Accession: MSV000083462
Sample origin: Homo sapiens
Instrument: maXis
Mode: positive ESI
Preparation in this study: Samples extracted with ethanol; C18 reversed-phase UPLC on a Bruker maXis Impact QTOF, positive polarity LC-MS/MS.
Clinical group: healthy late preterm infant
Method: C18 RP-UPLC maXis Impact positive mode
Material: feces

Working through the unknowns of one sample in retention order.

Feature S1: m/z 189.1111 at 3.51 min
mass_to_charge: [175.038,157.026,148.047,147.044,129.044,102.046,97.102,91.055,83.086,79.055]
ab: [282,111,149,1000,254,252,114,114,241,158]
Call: The ion is C9H17O4+. Much of the strong signal is not assigned to this ion.

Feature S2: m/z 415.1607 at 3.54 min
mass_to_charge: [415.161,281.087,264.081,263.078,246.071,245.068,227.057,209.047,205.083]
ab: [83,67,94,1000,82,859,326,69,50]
ion: ["C19H27O10+ precursor","C10H17O9+",null,"C10H15O8+",null,"C10H13O7+","C10H11O6+","C10H9O5+",null]
Call: Best ion formula, uncertain: C19H27O10+. Possibly formed in the source. (p = 0.63)

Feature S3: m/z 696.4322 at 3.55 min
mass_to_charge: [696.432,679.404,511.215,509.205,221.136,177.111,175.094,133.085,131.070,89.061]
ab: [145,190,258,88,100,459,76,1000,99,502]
ion: [null,null,null,null,null,null,null,"C6H13O3+","C6H11O3+","C4H9O2+"]
Call: [M+NH4]+ of C30H62O16, probably HO-PEG15-OH, OCCOCCOCCOCCOCCOCCOCCOCCOCCOCCOCCOCCOCCOCCOCCO. A better scan would help confirm this. (p = 0.77).
Chance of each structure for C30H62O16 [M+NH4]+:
HO-PEG15-OH, OCCOCCOCCOCCOCCOCCOCCOCCOCCOCCOCCOCCOCCOCCOCCO, p=0.77
other, p=0.23

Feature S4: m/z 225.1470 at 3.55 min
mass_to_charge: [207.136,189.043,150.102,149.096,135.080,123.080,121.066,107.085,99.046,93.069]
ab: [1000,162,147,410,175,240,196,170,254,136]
ion: [null,null,null,"C10H13O+ (C3H8O2 lost)","C9H11O+ (C4H10O2 lost)","C8H11O+","C8H9O+","C8H11+","C5H7O2+","C7H9+"]
Call: Ion C13H21O3+, likely [M+H]+ of C13H20O3; structure open. (p = 0.96)

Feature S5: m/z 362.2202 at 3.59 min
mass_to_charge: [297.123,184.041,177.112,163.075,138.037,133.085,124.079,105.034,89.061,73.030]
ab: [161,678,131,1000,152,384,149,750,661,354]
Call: Low-mass fragments fit 89.061 C4H9O2+, 73.030 C3H5O2+. Commonly read as 89.061 (polyethylene glycol unit), though other structures fit.

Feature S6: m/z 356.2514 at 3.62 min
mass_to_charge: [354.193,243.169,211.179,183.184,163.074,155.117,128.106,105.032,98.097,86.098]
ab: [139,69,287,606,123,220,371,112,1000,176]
ion: [null,"C12H23N2O3+","C12H23N2O+","C11H23N2+",null,"C8H15N2O+","C7H14NO+",null,"C6H12N+","C5H12N+"]
Call: Best ion formula, uncertain: C18H34N3O4+. (p = 0.70)

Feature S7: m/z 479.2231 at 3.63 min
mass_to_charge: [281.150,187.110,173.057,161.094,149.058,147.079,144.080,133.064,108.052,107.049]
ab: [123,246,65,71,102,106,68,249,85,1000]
ion: [null,null,null,null,null,"C10H11O+",null,"C9H9O+",null,"C7H7O+"]
Call: Tentatively OCC1OC(OC(CCc2ccc(O)cc2)CC(O)CCc2ccc(O)cc2)C(O)C(O)C1O or a related isomer (C25H34O9, [M+H]+). (p = 0.51).
Chance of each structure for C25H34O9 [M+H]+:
OCC1OC(OC(CCc2ccc(O)cc2)CC(O)CCc2ccc(O)cc2)C(O)C(O)C1O, p=0.24
other, p=0.76

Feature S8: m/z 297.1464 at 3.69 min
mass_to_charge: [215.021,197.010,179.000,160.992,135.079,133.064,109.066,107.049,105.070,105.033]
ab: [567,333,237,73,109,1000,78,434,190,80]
ion: [null,null,null,null,null,"C9H9O+","C7H9O+","C7H7O+","C8H9+","C7H5O+"]
Call: Ion C19H21O3+, likely [M+H]+ of C19H20O3; structure open. A better scan would help confirm this. (p = 0.85).
Chance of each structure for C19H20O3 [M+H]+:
acerogenin C, O=C1CCCCc2ccc(O)c(c2)Oc2ccc(cc2)CC1, p=0.07
Acerogenin L, O=C1CCCCc2ccc(cc2)Oc2cc(ccc2O)CC1, p=0.06
other, p=0.87

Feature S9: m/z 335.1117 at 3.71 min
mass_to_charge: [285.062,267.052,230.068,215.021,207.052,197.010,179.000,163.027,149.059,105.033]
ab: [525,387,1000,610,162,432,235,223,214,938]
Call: Likely metal adduct ion. (p = 0.52)

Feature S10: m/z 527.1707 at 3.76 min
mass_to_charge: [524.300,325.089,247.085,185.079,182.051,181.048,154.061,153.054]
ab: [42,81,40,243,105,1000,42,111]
ion: [null,"C15H17O8+","C10H15O7+","C9H13O4+",null,"C9H9O4+",null,"C8H9O3+"]
Call: Ion C24H31O13+, likely [M+H]+ of C24H30O13; structure open. A better scan would help confirm this. (p = 0.78)

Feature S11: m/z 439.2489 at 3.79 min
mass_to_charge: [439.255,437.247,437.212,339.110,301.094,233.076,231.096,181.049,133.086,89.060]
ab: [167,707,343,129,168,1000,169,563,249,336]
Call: Low-mass fragments fit 89.060 C4H9O2+. Commonly read as 89.060 (polyethylene glycol unit), though other structures fit.

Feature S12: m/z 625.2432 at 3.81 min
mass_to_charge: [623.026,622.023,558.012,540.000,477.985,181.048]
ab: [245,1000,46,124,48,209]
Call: Best ion formula, uncertain: C30H41O14+. Much of the strong signal is not assigned to this ion.

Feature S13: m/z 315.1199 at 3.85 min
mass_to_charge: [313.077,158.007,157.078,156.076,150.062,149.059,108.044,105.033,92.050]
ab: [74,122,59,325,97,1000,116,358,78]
ion: [null,null,null,null,null,"C9H9O2+",null,"C7H5O+ benzoyl",null]
Call: [M+H]+ of C18H18O5, probably Diethylene glycol dibenzoate, O=C(OCCOCCOC(=O)c1ccccc1)c1ccccc1. Class: Benzene and substituted derivatives. (p = 0.87).
Chance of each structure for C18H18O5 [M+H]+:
Diethylene glycol dibenzoate, O=C(OCCOCCOC(=O)c1ccccc1)c1ccccc1, p=0.87
other, p=0.13

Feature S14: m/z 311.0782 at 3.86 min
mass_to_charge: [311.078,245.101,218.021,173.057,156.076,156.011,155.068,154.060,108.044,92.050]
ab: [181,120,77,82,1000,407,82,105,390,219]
ion: ["C12H15N4O4S+ precursor","C12H13N4O2+ (H2O2S lost)",null,"C6H9N2O4+","C6H10N3O2+",null,null,"C6H8N3O2+","C6H6NO+","C6H6N+"]
Call: Tentatively Sulfadimethoxine, COc1cc(NS(=O)(=O)c2ccc(N)cc2)nc(OC)n1 or a related isomer (C12H14N4O4S, [M+H]+). A better scan would help confirm this. (p = 0.62).
Chance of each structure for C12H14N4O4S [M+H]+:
Sulfadimethoxine, COc1cc(NS(=O)(=O)c2ccc(N)cc2)nc(OC)n1, p=0.24
Sulfadoxine, COc1ncnc(NS(=O)(=O)c2ccc(N)cc2)c1OC, p=0.07
sulphamoprine, COc1cc(OC)nc(NS(=O)(=O)c2ccc(N)cc2)n1, p=0.03
other, p=0.66

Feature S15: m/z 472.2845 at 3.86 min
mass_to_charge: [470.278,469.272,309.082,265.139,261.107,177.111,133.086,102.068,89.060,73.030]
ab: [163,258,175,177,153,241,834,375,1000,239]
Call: Low-mass fragments fit 89.060 C4H9O2+, 73.030 C3H5O2+. Commonly read as 89.060 (polyethylene glycol unit), though other structures fit.

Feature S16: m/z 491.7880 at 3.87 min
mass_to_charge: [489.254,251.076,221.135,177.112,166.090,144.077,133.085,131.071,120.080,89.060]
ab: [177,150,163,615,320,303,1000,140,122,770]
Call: Low-mass fragments fit 89.060 C4H9O2+. Commonly read as 89.060 (polyethylene glycol unit), though other structures fit.

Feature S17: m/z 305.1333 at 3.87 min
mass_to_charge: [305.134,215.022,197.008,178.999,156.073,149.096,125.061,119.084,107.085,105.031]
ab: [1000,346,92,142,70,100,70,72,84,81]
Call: Best ion formula, uncertain: C15H22NaO5+. A better scan would help confirm this.

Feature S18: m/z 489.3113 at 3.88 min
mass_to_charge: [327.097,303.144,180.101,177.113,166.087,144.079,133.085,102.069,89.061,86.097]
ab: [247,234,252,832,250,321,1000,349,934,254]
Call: Low-mass fragments fit 89.061 C4H9O2+, 86.097 C5H12N+. Commonly read as 89.061 (polyethylene glycol unit), 86.097 (leucine or isoleucine immonium), though other structures fit.

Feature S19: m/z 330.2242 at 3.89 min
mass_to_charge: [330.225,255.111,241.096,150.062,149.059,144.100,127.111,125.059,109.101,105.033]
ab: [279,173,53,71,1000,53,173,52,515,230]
ion: ["C17H32NO5+ precursor",null,null,null,"C9H9O2+",null,"C8H15O+","C7H9O2+","C8H13+","C7H5O+"]
Call: Best ion formula, uncertain: C17H32NO5+. A better scan would help confirm this. (p = 0.65)

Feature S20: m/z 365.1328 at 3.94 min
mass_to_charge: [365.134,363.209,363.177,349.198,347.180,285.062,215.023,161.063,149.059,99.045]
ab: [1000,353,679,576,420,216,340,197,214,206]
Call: Best ion formula, uncertain: C20H22NaO5+. A better scan would help confirm this.

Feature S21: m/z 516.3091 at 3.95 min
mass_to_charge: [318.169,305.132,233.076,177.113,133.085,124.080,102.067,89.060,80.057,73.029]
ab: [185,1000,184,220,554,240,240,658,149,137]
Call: Low-mass fragments fit 89.060 C4H9O2+, 73.029 C3H5O2+. Commonly read as 89.060 (polyethylene glycol unit), though other structures fit.

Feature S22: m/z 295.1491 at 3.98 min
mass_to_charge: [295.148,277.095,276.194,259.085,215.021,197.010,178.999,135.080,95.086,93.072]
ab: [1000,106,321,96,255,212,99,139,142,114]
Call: Low-mass fragments fit 93.072 C7H9+.

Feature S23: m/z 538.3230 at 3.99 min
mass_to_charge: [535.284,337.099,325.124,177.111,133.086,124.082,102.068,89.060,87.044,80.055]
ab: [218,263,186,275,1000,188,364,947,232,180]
ion: [null,null,null,"C8H17O4+","C6H13O3+",null,null,"C4H9O2+","C4H7O2+",null]
Call: Best ion formula, uncertain: C25H48NO11+. (p = 0.59)

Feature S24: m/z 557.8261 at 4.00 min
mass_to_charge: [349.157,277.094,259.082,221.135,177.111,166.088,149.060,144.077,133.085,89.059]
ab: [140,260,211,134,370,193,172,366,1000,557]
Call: Low-mass fragments fit 89.059 C4H9O2+. Commonly read as 89.059 (polyethylene glycol unit), though other structures fit.

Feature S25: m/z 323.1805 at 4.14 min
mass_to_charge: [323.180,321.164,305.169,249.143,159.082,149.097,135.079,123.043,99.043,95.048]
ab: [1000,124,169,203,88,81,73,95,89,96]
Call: Candidate ion formulas, none certain: C13H27N2O7+ (score 0.60, explains 87%). The first would be C13H26N2O7 as [M+H]+. Under C13H27N2O7+: fragments: 305.169 C13H25N2O6+, 249.143 C10H21N2O5+, 159.082 C11H11O+, 149.097 C10H13O+, 135.079 C9H11O+, 123.043 C7H7O2+, 99.043 C5H7O2+, 95.048 C6H7O+. Precursor loses H2O to 305.169.

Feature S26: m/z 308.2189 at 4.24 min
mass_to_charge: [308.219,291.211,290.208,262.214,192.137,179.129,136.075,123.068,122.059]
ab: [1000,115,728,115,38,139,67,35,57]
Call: Precursor loses H2O to 290.208, CH2O2 to 262.214.

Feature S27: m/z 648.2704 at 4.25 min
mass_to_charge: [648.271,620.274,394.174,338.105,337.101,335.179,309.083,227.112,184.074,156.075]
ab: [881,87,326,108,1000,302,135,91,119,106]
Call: Candidate ion formulas, none certain: C38H38N3O7+ (score 0.09, explains 95%).

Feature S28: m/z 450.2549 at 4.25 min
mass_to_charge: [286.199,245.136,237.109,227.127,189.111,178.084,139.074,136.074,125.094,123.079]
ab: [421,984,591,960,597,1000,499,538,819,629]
ion: ["C15H28NO4+","C19H17+","C8H17N2O6+",null,null,"C5H12N3O4+",null,null,null,null]
Call: Ion C23H36N3O6+, likely [M+H]+ of C23H35N3O6; structure open. A better scan would help confirm this. (p = 0.80)

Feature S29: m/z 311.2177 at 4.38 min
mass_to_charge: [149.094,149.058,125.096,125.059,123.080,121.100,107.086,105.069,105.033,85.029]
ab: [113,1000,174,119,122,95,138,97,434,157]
ion: [null,"C9H9O2+","C8H13O+","C7H9O2+","C8H11O+","C9H13+","C8H11+","C8H9+","C7H5O+","C4H5O2+"]
Call: Best ion formula, uncertain: C18H31O4+. (p = 0.52)

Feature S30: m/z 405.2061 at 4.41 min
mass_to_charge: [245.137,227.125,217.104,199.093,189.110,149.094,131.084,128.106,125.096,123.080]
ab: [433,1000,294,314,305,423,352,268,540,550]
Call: Not annotated.

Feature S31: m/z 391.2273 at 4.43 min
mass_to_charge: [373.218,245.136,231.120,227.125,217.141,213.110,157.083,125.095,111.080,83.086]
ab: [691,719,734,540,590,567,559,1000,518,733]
ion: ["C20H31F2O4+ (H2O lost)","C13H19F2O2+","C12H17F2O2+","C13H17F2O+","C12H19F2O+",null,"C9H11F2+","C8H13O+","C7H11O+","C6H11+"]
Call: [M+H]+ of C20H32F2O5; probably Lubiprostone, CCCCC(F)(F)C1(O)CCC2C(CC(=O)C2CCCCCCC(=O)O)O1 or a near isomer. A better scan would help confirm this. (p = 0.81).
Chance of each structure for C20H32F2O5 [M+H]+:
Lubiprostone, CCCCC(F)(F)C1(O)CCC2C(CC(=O)C2CCCCCCC(=O)O)O1, p=0.11
other, p=0.89

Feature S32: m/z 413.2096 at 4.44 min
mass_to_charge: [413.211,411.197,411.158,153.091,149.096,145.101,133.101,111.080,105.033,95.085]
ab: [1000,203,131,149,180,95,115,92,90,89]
ion: ["C20H33N2O5S+ precursor",null,null,"C9H13O2+","C10H13O+","C11H13+","C10H13+","C7H11O+","C7H5O+","C7H11+"]
Call: Best ion formula, uncertain: C20H33N2O5S+. A better scan would help confirm this. (p = 0.73)

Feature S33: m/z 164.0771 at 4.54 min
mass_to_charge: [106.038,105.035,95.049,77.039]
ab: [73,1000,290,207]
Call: The ion is C10H11O2+. The selected precursor is its M+1 isotope peak. (p = 0.93)

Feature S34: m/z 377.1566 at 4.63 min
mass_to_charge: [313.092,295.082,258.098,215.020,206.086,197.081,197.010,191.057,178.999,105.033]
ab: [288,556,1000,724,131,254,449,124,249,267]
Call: Candidate ion formulas, none certain: C15H25N2O9+ (score 0.33, explains 89%); C16H29N2O4S2+ (score 0.08, explains 95%).
